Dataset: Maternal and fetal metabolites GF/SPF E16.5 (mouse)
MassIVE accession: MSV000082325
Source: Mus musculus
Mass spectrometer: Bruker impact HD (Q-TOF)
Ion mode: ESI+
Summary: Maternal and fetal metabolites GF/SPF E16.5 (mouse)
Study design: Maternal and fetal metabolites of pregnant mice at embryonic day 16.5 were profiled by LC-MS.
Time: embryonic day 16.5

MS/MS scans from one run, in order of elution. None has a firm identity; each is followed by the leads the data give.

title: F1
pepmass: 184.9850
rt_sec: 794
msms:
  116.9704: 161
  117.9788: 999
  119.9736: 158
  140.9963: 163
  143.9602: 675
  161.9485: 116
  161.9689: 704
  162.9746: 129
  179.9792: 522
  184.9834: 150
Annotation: Likely inorganic or metal-containing ion. Confidence 0.80.

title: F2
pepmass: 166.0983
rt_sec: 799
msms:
  83.0603: 42  # C4H7N2+
  107.0624: 64
  124.0598: 49
  124.0867: 406  # C6H10N3+
  125.0713: 99  # C6H9N2O+
  147.9488: 36
  149.0842: 49
  157.9992: 45
  166.0977: 999  # C8H12N3O+ (precursor)
Annotation: Ion formula probably C8H12N3O+. This scan alone may not settle the call. Confidence 0.53.

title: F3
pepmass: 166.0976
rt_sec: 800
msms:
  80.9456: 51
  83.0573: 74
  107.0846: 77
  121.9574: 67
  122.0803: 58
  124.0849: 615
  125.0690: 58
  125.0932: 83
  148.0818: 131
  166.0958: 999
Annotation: Ion formula probably C8H12N3O+. This scan alone may not settle the call.

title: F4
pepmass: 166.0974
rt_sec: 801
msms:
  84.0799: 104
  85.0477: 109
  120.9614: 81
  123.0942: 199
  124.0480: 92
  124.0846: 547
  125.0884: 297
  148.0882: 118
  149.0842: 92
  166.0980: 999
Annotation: Ion formula probably C8H12N3O+. This scan alone may not settle the call.

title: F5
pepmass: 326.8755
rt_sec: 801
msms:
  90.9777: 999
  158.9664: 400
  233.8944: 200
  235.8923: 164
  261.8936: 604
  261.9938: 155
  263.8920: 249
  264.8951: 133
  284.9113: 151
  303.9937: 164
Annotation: Likely inorganic or metal-containing ion. Confidence 0.80.

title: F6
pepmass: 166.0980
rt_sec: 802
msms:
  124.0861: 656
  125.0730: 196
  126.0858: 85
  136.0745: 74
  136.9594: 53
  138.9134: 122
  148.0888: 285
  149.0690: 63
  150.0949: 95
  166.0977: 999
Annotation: Ion formula probably C8H12N3O+. This scan alone may not settle the call.

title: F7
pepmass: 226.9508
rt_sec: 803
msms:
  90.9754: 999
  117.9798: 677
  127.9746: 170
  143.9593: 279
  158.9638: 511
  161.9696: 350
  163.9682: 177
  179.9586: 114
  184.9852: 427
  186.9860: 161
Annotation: Likely inorganic or metal-containing ion. Confidence 0.80.

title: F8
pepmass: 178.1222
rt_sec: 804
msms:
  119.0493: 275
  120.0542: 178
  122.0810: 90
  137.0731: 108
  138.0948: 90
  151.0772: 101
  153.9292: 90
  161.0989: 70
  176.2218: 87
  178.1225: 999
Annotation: Ion formula probably C11H16NO+.

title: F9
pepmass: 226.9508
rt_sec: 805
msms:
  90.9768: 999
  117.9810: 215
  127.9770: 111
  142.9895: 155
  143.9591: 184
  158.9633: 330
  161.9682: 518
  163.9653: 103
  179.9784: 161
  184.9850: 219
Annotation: Likely inorganic or metal-containing ion. This scan alone may not settle the call. Confidence 0.78.

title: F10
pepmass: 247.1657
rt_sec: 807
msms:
  124.0858: 999  # C6H10N3+
  148.0819: 110
  165.1373: 133  # C10H17N2+
  168.0405: 124
  181.9736: 199
  204.1111: 137  # C9H12N6+•
  204.9730: 212
  206.1430: 141
  217.8826: 133
  247.1622: 389
Annotation: Ion formula probably C12H19N6+. This scan alone may not settle the call. Confidence 0.90.

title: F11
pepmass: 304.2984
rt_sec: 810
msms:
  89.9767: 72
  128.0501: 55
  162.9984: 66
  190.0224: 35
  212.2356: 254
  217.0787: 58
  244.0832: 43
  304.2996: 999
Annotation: The ion is C21H38N+.

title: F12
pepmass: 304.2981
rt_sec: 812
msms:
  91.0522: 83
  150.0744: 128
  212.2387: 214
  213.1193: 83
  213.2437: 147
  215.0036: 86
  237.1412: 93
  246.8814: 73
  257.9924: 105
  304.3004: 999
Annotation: The ion is C21H38N+.

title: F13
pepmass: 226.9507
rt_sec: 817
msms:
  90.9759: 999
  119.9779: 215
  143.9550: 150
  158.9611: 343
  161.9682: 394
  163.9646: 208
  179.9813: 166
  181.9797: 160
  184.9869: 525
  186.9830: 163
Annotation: Likely inorganic or metal-containing ion. Confidence 0.80.

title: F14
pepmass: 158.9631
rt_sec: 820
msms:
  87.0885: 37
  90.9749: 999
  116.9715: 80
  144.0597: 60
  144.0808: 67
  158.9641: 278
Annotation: Likely inorganic or metal-containing ion. This scan alone may not settle the call. Confidence 0.77.

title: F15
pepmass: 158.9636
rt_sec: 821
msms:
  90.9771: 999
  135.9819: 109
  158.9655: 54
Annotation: Likely inorganic or metal-containing ion. Confidence 0.80.

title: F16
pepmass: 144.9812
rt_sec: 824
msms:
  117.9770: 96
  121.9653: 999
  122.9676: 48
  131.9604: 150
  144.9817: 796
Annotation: Likely inorganic or metal-containing ion. Confidence 0.80.

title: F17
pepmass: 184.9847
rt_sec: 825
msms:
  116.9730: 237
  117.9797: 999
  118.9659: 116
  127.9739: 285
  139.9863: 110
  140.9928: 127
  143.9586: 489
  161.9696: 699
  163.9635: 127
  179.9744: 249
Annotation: Likely inorganic or metal-containing ion. Confidence 0.80.

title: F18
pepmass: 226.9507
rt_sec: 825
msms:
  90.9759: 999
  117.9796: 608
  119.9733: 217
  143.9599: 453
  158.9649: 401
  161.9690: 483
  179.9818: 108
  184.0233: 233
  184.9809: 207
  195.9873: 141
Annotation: Likely inorganic or metal-containing ion. Confidence 0.80.

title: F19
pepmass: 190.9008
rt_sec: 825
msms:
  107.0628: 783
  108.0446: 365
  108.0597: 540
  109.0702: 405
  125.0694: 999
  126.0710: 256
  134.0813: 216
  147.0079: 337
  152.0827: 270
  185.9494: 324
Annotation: Unassigned.

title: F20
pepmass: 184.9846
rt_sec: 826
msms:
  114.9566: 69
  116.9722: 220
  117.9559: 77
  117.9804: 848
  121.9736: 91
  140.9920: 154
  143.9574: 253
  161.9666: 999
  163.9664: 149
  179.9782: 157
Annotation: Likely inorganic or metal-containing ion. Confidence 0.80.

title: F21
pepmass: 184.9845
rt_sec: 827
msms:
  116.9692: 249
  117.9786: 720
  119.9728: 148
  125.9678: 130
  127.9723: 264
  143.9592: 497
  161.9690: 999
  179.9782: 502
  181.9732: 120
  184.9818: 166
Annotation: Likely inorganic or metal-containing ion. Confidence 0.80.

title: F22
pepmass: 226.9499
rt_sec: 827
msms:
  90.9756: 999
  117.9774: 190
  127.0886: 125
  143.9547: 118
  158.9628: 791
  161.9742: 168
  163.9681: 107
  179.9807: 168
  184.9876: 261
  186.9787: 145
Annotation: Likely inorganic or metal-containing ion. Confidence 0.80.

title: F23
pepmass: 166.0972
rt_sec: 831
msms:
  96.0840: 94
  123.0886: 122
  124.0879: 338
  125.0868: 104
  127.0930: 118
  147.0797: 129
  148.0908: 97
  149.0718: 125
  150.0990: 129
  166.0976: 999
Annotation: Likely formula C8H11N3O ([M+H]+, ion C8H12N3O+).

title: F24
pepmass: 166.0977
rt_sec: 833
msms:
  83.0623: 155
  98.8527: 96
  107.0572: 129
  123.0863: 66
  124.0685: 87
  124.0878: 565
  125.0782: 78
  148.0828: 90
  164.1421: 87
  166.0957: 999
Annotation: Ion formula probably C8H12N3O+.

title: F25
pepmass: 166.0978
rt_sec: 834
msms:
  80.0519: 51
  107.0098: 47
  120.0853: 32
  124.0860: 239  # C6H10N3+
  125.0713: 34  # C6H9N2O+
  126.0857: 47
  126.1103: 54
  166.0961: 999  # C8H12N3O+ (precursor)
Annotation: Ion formula probably C8H12N3O+. Confidence 0.51.

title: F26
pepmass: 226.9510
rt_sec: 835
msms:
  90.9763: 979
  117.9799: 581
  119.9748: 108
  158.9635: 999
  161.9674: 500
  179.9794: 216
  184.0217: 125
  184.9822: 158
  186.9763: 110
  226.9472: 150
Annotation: Likely inorganic or metal-containing ion. Confidence 0.80.

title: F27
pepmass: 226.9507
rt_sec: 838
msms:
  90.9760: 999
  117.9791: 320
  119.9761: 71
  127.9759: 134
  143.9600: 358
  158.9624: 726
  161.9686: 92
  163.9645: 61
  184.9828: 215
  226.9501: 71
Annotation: Likely inorganic or metal-containing ion. Confidence 0.80.

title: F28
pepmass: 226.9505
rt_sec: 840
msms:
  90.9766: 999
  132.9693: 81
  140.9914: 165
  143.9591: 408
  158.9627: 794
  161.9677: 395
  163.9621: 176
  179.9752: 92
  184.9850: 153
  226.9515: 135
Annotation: Likely inorganic or metal-containing ion. Confidence 0.80.

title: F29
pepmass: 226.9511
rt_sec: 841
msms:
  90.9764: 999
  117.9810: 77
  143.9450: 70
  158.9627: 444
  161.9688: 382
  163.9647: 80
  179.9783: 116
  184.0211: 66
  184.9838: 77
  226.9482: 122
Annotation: Likely inorganic or metal-containing ion. Confidence 0.80.

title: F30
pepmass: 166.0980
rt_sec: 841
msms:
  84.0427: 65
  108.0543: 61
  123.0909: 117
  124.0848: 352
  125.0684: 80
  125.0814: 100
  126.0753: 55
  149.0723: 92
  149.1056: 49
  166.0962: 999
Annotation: The ion is C8H12N3O+. This scan alone may not settle the call.

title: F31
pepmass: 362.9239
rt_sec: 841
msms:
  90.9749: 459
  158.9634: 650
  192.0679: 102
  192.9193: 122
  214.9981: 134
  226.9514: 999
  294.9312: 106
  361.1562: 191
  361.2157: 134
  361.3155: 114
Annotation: Likely inorganic or metal-containing ion. Confidence 0.80.

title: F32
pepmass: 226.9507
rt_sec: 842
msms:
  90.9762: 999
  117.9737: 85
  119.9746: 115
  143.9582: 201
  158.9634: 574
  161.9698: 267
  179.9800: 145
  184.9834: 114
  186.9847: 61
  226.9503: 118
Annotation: Likely inorganic or metal-containing ion. Confidence 0.80.

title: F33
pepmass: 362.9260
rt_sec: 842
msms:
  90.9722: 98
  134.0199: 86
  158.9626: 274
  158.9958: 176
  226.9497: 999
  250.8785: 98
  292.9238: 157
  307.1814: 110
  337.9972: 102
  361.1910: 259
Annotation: Likely inorganic or metal-containing ion. This scan alone may not settle the call. Confidence 0.78.

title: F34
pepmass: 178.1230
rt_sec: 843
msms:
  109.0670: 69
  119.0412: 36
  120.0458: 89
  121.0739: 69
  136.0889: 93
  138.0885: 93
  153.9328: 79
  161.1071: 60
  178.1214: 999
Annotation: Ion formula probably C11H16NO+. This scan alone may not settle the call.
